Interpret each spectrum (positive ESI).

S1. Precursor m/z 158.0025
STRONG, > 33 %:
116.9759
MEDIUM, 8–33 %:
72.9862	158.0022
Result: Reads as inorganic or metal-containing ion. It comes off at 10.0 min.

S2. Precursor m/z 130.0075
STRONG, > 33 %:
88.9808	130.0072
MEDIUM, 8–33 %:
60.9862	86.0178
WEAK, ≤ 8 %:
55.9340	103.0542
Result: Reads as inorganic or metal-containing ion. It comes off at 10.0 min.

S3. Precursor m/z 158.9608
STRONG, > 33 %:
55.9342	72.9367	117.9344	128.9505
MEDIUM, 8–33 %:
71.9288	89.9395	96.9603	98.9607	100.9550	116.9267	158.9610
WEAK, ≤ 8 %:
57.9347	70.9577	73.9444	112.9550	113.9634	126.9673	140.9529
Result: Reads as inorganic or metal-containing ion. It comes off at 10.1 min.

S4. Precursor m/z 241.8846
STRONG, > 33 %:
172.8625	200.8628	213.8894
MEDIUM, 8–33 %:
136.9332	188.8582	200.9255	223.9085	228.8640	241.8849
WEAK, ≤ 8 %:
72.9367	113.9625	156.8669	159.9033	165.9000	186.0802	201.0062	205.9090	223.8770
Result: Reads as inorganic or metal-containing ion. It comes off at 10.2 min.

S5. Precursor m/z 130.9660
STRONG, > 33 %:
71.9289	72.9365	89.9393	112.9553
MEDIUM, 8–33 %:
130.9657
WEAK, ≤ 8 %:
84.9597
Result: Reads as inorganic or metal-containing ion. It comes off at 10.2 min.

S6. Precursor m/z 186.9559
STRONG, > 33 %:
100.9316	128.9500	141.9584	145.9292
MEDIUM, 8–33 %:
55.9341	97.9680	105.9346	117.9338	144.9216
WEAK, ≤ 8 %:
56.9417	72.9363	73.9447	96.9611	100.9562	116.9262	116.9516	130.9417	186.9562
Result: Ion formula probably C4H5Cl2O4+. Some main peaks are unassigned, so the spectrum may be mixed. It comes off at 10.2 min.

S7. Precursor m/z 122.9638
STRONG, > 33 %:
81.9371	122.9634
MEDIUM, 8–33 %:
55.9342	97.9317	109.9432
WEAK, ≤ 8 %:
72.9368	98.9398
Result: Reads as inorganic or metal-containing ion. It comes off at 10.3 min.

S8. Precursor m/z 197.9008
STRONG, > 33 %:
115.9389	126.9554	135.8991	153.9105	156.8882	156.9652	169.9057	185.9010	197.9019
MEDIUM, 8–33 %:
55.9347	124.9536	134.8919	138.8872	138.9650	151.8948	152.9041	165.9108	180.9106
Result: Reads as inorganic or metal-containing ion. It comes off at 10.3 min.

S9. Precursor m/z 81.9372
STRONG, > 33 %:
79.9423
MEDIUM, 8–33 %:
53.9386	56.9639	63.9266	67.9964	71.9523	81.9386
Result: Reads as inorganic or metal-containing ion. It comes off at 10.3 min.

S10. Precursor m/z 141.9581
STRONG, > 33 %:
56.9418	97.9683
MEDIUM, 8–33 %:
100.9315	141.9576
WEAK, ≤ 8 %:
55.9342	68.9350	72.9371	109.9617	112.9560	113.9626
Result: Reads as inorganic or metal-containing ion. It comes off at 10.3 min.

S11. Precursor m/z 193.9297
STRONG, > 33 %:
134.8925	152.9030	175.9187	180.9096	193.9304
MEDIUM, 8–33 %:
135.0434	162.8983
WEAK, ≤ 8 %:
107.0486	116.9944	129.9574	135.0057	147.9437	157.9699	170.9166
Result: Reads as inorganic or metal-containing ion. It comes off at 10.3 min.

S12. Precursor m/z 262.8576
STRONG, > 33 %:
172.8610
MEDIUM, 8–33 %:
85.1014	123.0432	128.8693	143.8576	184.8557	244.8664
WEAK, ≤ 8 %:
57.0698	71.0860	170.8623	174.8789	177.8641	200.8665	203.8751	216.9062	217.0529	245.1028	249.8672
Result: Reads as inorganic or metal-containing ion. A better scan would help confirm this. It comes off at 10.3 min.

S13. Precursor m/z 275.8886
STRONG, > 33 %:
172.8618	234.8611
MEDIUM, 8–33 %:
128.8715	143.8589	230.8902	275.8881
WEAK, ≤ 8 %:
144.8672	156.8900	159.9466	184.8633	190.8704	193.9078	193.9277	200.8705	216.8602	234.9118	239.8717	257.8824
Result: Reads as inorganic or metal-containing ion. It comes off at 10.3 min.

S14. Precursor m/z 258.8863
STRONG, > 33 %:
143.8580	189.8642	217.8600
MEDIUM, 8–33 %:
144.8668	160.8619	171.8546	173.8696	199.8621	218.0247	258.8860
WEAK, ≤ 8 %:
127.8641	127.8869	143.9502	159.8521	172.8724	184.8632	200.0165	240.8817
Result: Reads as inorganic or metal-containing ion. It comes off at 10.4 min.

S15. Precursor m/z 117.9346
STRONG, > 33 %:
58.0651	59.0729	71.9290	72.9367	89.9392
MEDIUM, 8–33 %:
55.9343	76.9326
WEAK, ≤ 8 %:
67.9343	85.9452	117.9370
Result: Reads as iron adduct ion (FeCH2O3+). It comes off at 10.4 min.

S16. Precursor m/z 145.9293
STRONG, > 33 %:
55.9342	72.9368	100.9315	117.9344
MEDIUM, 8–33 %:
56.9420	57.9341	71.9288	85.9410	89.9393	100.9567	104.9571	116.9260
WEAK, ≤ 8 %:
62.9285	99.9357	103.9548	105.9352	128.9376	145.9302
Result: Reads as inorganic or metal-containing ion. It comes off at 10.5 min.

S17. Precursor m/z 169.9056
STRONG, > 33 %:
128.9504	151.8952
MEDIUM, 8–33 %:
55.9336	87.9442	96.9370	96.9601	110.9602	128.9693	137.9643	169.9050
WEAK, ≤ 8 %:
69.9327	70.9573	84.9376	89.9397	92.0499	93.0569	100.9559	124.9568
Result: Reads as inorganic or metal-containing ion. It comes off at 10.5 min.

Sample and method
Organism or sample type: Escherichia coli
MS platform: TripleTOF 6600
Strain: W3110
Time: 24 h (stationary phase)
Data set: Multi-omics of E coli W3110 microbeMASST submission
